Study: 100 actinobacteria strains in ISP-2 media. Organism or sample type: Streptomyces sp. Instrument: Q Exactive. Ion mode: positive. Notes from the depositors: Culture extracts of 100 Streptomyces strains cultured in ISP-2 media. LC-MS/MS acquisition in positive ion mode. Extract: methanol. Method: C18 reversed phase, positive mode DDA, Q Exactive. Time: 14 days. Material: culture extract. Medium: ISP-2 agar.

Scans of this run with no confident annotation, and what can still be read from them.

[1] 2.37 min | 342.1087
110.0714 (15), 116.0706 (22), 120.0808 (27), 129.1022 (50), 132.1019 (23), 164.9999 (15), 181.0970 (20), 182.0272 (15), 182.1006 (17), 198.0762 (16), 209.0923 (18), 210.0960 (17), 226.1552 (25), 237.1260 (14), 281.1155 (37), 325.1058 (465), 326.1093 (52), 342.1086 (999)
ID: Candidate ion formulas, none certain: C17H16N3O5+ (score 0.51, explains 71%); C15H18F2N3O2S+ (score 0.47, explains 83%). The first would be C17H15N3O5 as [M+H]+. Assuming C17H16N3O5+: peaks explained: 120.0808 C8H10N+, 116.0706 C5H10NO2+. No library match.

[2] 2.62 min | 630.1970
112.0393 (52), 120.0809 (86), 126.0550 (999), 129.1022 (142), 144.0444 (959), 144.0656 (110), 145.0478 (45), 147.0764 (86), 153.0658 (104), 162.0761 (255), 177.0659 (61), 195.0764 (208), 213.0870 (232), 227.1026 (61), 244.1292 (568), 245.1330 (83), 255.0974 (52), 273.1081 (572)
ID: By mass alone: 147.0764 C5H11N2O3+, 144.0656 C6H10NO3+, 126.0550 C6H8NO2+, 120.0809 C8H10N+, 112.0393 C5H6NO2+. Candidate ion formulas, none certain: C22H36N3O18+ (score 0.09, explains 100%). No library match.

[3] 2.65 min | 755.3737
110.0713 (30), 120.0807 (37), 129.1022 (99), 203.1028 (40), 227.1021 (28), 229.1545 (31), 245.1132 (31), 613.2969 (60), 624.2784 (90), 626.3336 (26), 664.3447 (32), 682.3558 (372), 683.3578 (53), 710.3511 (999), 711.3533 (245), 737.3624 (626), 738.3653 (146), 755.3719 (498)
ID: Losses from the precursor: H2O to 737.3624, CH3NO to 710.3511. No formula scored well. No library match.

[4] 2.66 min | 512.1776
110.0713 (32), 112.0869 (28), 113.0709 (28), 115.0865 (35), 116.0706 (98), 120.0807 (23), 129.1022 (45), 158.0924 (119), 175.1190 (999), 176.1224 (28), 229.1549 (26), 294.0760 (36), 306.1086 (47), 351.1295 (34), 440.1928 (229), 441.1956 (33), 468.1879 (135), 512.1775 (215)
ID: Losses from the precursor: CO2 to 468.1879. By mass alone: 116.0706 C5H10NO2+. No formula scored well. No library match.

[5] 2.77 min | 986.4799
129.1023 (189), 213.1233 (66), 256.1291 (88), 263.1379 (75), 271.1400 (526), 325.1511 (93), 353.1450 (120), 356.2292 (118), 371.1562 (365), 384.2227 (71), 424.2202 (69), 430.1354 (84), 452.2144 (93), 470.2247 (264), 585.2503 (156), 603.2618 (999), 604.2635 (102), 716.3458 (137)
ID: No formula scored well. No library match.

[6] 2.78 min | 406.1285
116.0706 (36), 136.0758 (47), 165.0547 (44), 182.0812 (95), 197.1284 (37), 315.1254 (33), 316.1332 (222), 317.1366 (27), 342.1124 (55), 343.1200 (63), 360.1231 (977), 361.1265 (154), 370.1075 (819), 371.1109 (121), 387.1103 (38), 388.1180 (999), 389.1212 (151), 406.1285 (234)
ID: Ion formula probably C23H20NO6+. (p = 0.87).
Peak formulas, by exact mass: 406.1285 = precursor | 388.1180 = C23H18NO5+ (H2O lost) | 370.1075 = C23H16NO4+ (2 H2O lost) | 360.1231 = C22H18NO4+ (CH2O2 lost) | 342.1124 = C22H16NO3+ (CH2O2 + H2O lost) | 316.1332 = C21H18NO2+ (C2H2O4 lost) | 182.0812 = C9H12NO3+ | 165.0547 = C9H9O3+ | 136.0758 = C8H10NO+

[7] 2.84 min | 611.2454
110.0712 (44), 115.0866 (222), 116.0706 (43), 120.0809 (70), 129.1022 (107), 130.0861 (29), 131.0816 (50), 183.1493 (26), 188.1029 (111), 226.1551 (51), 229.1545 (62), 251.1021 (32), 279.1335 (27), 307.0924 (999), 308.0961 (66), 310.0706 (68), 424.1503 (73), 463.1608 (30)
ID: By mass alone: 131.0816 C5H11N2O2+, 120.0809 C8H10N+, 115.0866 C5H11N2O+. No formula scored well. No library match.

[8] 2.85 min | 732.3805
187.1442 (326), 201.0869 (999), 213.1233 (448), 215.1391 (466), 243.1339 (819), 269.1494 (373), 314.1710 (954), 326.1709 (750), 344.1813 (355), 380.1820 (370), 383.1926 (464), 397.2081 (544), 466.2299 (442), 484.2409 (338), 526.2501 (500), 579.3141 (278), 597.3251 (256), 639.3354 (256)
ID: No formula scored well. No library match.

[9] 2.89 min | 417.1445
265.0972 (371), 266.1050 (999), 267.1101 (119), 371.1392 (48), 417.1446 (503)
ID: Ion formula probably C24H21N2O5+. (p = 0.79).
Peak formulas, by exact mass: 417.1446 = precursor | 371.1392 = C23H19N2O3+ (CH2O2 lost) | 266.1050 = C16H14N2O2+• | 265.0972 = C16H13N2O2+ (C8H8O3 lost)
Chance of each structure for C24H20N2O5 [M+H]+: COC(=O)c1ccccc1OCc1cc(-c2nc3ccccc3c(=O)[nH]2)ccc1OC 11% | something else 89%

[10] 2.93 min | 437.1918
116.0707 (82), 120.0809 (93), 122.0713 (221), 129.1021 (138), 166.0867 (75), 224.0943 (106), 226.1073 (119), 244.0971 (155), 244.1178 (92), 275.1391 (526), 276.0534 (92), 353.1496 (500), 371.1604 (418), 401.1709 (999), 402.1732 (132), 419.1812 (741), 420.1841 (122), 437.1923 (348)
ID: C21H29N2O8+; most likely C21H28N2O8 as [M+H]+. No structure assigned. (p = 0.88).
Peak formulas, by exact mass: 437.1923 = precursor | 419.1812 = C21H27N2O7+ (H2O lost) | 401.1709 = C21H25N2O6+ (2 H2O lost) | 371.1604 = C20H23N2O5+ (CH6O3 lost) | 353.1496 = C20H21N2O4+ (CH8O4 lost) | 275.1391 = C15H19N2O3+ (C6H10O5 lost) | 244.1178 = C11H18NO5+ (C10H11NO3 lost) | 244.0971 = C14H14NO3+ (C7H15NO5 lost) | 226.1073 = C11H16NO4+ | 224.0943 = C14H12N2O+• | 166.0867 = C9H12NO2+ | 120.0809 = C8H10N+ | 116.0707 = C5H10NO2+

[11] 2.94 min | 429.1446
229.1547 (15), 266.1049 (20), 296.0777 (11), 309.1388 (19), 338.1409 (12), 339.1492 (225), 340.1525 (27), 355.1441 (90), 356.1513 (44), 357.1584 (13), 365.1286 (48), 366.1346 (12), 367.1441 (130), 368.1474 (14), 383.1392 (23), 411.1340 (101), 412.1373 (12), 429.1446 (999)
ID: C25H21N2O5+; most likely C25H20N2O5 as [M+H]+. No structure assigned. (p = 0.84).
Peak formulas, by exact mass: 429.1446 = precursor | 411.1340 = C25H19N2O4+ (H2O lost) | 383.1392 = C24H19N2O3+ (CH2O2 lost) | 367.1441 = C24H19N2O2+ (CH2O3 lost) | 365.1286 = C24H17N2O2+ (CH2O2 + H2O lost) | 357.1584 = C23H21N2O2+ (C2O3 lost) | 356.1513 = C23H20N2O2+• | 355.1441 = C23H19N2O2+ (C2H2O3 lost) | 339.1492 = C23H19N2O+ (C2H2O4 lost) | 309.1388 = C22H17N2+ (C3H4O5 lost)

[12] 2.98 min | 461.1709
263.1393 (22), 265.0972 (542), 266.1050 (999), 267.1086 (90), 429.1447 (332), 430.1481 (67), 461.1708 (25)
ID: Ion formula probably C26H25N2O6+. (p = 0.67).
Peak formulas, by exact mass: 461.1708 = precursor | 429.1447 = C25H21N2O5+ (CH4O lost) | 266.1050 = C16H14N2O2+• | 265.0972 = C16H13N2O2+ (C10H12O4 lost)

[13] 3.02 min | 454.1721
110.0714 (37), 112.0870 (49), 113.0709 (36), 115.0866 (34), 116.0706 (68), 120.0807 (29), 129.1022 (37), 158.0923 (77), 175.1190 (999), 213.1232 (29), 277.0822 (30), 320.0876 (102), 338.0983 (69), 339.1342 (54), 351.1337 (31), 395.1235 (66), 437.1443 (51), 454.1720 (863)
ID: Candidate ion formulas, none certain: C22H24N5O6+ (score 0.51, explains 92%). The first would be C22H23N5O6 as [M+H]+. Assuming C22H24N5O6+: fragment formulas: 437.1443 C22H21N4O6+, 395.1235 C21H19N2O6+, 339.1342 C19H19N2O4+, 320.0876 C14H14N3O6+, 175.1190 C6H15N4O2+, 158.0923 C6H12N3O2+, 116.0706 C5H10NO2+, 112.0870 C5H10N3+. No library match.

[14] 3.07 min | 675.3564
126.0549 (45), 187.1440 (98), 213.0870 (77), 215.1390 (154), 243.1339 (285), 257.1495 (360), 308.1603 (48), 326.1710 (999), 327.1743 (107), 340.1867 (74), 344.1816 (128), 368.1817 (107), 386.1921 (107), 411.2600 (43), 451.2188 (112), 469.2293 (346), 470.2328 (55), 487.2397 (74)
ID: No formula scored well. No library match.

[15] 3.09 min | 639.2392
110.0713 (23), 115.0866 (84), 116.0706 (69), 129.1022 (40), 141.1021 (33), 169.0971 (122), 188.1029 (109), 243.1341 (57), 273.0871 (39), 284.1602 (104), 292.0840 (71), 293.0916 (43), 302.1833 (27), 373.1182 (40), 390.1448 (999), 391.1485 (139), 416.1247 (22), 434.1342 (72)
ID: Ion formula probably C28H36N6NaO10+. This ion alone may not settle the call. (p = 0.64).
Peak formulas, by exact mass: 293.0916 = C17H13N2O3+ | 284.1602 = C13H22N3O4+ | 188.1029 = C7H14N3O3+ | 169.0971 = C8H13N2O2+ | 116.0706 = C5H10NO2+ | 115.0866 = C5H11N2O+

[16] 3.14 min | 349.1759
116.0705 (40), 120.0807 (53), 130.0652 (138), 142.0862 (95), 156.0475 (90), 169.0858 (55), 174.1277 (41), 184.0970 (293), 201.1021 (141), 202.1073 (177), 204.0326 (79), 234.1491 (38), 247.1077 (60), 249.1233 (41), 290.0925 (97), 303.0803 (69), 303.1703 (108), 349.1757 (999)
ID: C18H25N2O5+; most likely C18H24N2O5 as [M+H]+. No structure assigned. (p = 0.78).
Peak formulas, by exact mass: 349.1757 = precursor | 303.1703 = C17H23N2O3+ (CH2O2 lost) | 249.1233 = C13H17N2O3+ (C5H8O2 lost) | 247.1077 = C13H15N2O3+ (C5H10O2 lost) | 234.1491 = C14H20NO2+ (C4H5NO3 lost) | 202.1073 = C9H16NO4+ (C9H9NO lost) | 201.1021 = C12H13N2O+ (C6H12O4 lost) | 184.0970 = C9H14NO3+ (C9H11NO2 lost) | 174.1277 = C12H16N+ (C6H9NO5 lost) | 169.0858 = C9H13O3+ (C9H12N2O2 lost) | 142.0862 = C7H12NO2+ | 130.0652 = C9H8N+ | 120.0807 = C8H10N+ | 116.0705 = C5H10NO2+

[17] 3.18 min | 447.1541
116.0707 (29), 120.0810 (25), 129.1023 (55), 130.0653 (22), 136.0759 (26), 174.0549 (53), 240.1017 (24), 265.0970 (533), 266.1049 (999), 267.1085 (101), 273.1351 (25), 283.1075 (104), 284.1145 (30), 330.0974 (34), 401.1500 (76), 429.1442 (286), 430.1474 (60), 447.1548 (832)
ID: C25H23N2O6+; most likely C25H22N2O6 as [M+H]+. No structure assigned. (p = 0.75).
Peak formulas, by exact mass: 447.1548 = precursor | 429.1442 = C25H21N2O5+ (H2O lost) | 401.1500 = C24H21N2O4+ (CH2O2 lost) | 283.1075 = C16H15N2O3+ (C9H8O3 lost) | 266.1049 = C16H14N2O2+• | 265.0970 = C16H13N2O2+ (C9H10O4 lost) | 174.0549 = C10H8NO2+

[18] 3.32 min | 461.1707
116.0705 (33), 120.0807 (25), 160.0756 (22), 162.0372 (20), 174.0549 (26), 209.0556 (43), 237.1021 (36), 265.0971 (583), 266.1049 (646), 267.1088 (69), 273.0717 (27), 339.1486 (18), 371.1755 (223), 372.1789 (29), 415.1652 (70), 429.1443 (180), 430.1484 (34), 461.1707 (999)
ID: Ion formula probably C26H25N2O6+. (p = 0.67).
Peak formulas, by exact mass: 461.1707 = precursor | 429.1443 = C25H21N2O5+ (CH4O lost) | 415.1652 = C25H23N2O4+ (CH2O2 lost) | 371.1755 = C24H23N2O2+ (C2H2O4 lost) | 266.1049 = C16H14N2O2+• | 265.0971 = C16H13N2O2+ (C10H12O4 lost) | 237.1021 = C15H13N2O+ | 209.0556 = C9H9N2O4+ | 116.0705 = C5H10NO2+

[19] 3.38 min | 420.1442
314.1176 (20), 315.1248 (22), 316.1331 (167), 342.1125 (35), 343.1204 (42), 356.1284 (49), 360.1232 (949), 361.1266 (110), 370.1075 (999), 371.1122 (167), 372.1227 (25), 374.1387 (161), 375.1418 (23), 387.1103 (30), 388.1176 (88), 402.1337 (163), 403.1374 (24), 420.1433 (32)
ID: Ion formula probably C24H22NO6+. (p = 0.87).
Peak formulas, by exact mass: 420.1433 = precursor | 402.1337 = C24H20NO5+ (H2O lost) | 388.1176 = C23H18NO5+ (CH4O lost) | 374.1387 = C23H20NO4+ (CH2O2 lost) | 370.1075 = C23H16NO4+ (CH6O2 lost) | 360.1232 = C22H18NO4+ (C2H4O2 lost) | 356.1284 = C23H18NO3+ (CH2O2 + H2O lost) | 316.1331 = C21H18NO2+ (C3H4O4 lost)

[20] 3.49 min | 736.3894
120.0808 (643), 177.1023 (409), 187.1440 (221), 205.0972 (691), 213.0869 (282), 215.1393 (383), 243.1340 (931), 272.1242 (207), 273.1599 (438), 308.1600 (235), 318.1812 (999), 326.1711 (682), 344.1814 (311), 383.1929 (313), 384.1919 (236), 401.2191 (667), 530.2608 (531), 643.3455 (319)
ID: By mass alone: 120.0808 C8H10N+. Often a marker: 120.0808 (phenylalanine immonium); isomers are possible. No formula scored well. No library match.

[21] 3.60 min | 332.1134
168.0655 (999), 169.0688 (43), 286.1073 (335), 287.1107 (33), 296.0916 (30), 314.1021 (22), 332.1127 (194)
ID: Ion formula probably C17H18NO6+. (p = 0.86).
Peak formulas, by exact mass: 332.1127 = precursor | 286.1073 = C16H16NO4+ (CH2O2 lost) | 168.0655 = C8H10NO3+ (C9H8O3 lost)
Chance of each structure for C17H17NO6 [M+H]+: O=C(O)C(Cc1ccc(O)cc1)N1C(=O)C2C3CCC(O3)C2C1=O 13% | Cc1oc(C(=O)NC(Cc2ccc(O)cc2)C(=O)O)cc(=O)c1C (in silico) 7% | something else 80%

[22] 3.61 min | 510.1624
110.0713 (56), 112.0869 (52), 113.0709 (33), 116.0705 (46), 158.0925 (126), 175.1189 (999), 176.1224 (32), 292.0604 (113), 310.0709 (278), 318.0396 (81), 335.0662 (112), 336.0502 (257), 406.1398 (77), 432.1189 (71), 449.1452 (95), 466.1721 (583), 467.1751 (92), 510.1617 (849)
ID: Losses from the precursor: CO2 to 466.1721. By mass alone: 112.0869 C5H10N3+. Candidate ion formulas, none certain: C24H24N5O8+ (score 0.18, explains 93%). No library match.

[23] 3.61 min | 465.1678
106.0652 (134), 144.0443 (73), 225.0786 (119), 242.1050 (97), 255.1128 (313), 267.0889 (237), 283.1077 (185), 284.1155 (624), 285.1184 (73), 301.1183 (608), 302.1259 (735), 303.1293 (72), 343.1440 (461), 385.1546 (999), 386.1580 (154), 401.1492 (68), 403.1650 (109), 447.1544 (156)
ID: C25H25N2O7+; most likely C25H24N2O7 as [M+H]+. No structure assigned. (p = 0.84).
Peak formulas, by exact mass: 447.1544 = C25H23N2O6+ (H2O lost) | 403.1650 = C24H23N2O4+ (CH2O3 lost) | 401.1492 = C24H21N2O4+ (CH2O2 + H2O lost) | 385.1546 = C24H21N2O3+ (CH4O4 lost) | 343.1440 = C22H19N2O2+ (C3H6O5 lost) | 302.1259 = C16H18N2O4+• | 301.1183 = C16H17N2O4+ (C9H8O3 lost) | 284.1155 = C16H16N2O3+• | 283.1077 = C16H15N2O3+ (C9H10O4 lost) | 267.0889 = C16H13NO3+• | 255.1128 = C15H15N2O2+ | 225.0786 = C14H11NO2+• | 144.0443 = C9H6NO+ | 106.0652 = C7H8N+

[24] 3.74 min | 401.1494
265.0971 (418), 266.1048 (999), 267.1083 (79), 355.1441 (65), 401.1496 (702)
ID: Candidate ion formulas, none certain: C16H25N4O6S+ (score 0.17, explains 100%). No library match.

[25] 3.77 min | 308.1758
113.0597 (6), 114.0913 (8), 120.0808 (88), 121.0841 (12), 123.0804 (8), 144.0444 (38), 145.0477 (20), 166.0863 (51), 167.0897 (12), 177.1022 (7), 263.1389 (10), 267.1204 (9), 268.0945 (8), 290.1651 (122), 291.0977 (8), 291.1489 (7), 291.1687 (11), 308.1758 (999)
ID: Ion formula probably C19H22N3O+. (p = 0.81).
Peak formulas, by exact mass: 308.1758 = precursor | 291.1489 = C19H19N2O+ (NH3 lost) | 290.1651 = C19H20N3+ (H2O lost) | 177.1022 = C10H13N2O+ (C9H9N lost) | 144.0444 = C9H6NO+ (C10H16N2 lost) | 123.0804 = C8H11O+ (C11H11N3 lost) | 120.0808 = C8H10N+ (C11H12N2O lost) | 114.0913 = C6H12NO+ (C13H10N2 lost)
